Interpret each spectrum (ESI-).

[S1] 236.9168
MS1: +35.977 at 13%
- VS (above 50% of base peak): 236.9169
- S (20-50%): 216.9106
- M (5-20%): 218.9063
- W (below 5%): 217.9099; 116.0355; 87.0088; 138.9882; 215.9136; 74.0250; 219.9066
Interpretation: Neutral losses: H2O to 218.9063, HF to 216.9106. Eluted at 0.7 min. CE 30.

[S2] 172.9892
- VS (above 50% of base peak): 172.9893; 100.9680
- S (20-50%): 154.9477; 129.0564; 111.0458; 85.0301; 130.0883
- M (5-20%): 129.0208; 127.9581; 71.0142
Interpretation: No annotation. The spectrum may be mixed. Eluted at 0.7 min. CE 30.

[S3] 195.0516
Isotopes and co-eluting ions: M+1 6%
- VS (above 50% of base peak): 176.8961; 195.0512 [C6H11O7- precursor]; 75.0090 [C2H3O3- (loss of C4H8O4)]; 129.0199 [C5H5O4- (loss of CH6O3)]
- S (20-50%): 99.0093 [C4H3O3- (loss of C2H8O4)]
- M (5-20%): 87.0093 [C3H3O3- (loss of C3H8O4)]; 105.0198 [C3H5O4- (loss of C3H6O3)]; 177.0407 [C6H9O6- (loss of H2O)]; 59.0143 [C2H3O2- (loss of C4H8O5)]; 89.0249 [C3H5O3- (loss of C3H6O4)]
Interpretation: Ion formula C6H11O7-; adduct and structure open. Another ion of the same compound would help confirm this. Confidence 0.98. Eluted at 0.7 min. CE 30.

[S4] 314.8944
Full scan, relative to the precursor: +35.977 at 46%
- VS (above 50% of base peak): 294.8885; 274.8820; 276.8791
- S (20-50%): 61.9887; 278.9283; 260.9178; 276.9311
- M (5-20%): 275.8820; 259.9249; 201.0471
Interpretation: Reads as inorganic or metal-containing ion. Confidence 0.65. Eluted at 0.7 min. CE 30.

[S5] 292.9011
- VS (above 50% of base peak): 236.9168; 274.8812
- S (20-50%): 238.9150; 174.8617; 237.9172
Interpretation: Reads as inorganic or metal-containing ion. Confidence 0.65. Eluted at 0.7 min. CE 30.

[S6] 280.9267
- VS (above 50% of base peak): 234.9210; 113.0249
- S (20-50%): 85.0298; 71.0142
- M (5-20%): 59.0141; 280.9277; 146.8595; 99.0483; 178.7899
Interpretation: Neutral losses: CH2O2 to 234.9210. The spectrum may be mixed. Eluted at 0.7 min. CE 30.

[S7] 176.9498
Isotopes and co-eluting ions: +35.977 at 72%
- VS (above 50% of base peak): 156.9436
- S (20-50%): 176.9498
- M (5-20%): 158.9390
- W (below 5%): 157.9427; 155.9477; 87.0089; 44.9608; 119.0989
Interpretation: Reads as inorganic or metal-containing ion. Confidence 0.80. Eluted at 0.7 min. CE 30.

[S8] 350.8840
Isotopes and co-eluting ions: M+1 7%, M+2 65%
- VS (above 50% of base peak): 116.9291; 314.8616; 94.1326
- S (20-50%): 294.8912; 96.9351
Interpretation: Reads as inorganic or metal-containing ion. Confidence 0.65. Eluted at 0.7 min. CE 30.

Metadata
Instrument: Thermo Orbitrap Exploris 120
Method: negative ion mode
Treatment: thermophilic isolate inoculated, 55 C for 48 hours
Group: thermophile
Material: sterilized milk culture
Strain: isolate DR1
This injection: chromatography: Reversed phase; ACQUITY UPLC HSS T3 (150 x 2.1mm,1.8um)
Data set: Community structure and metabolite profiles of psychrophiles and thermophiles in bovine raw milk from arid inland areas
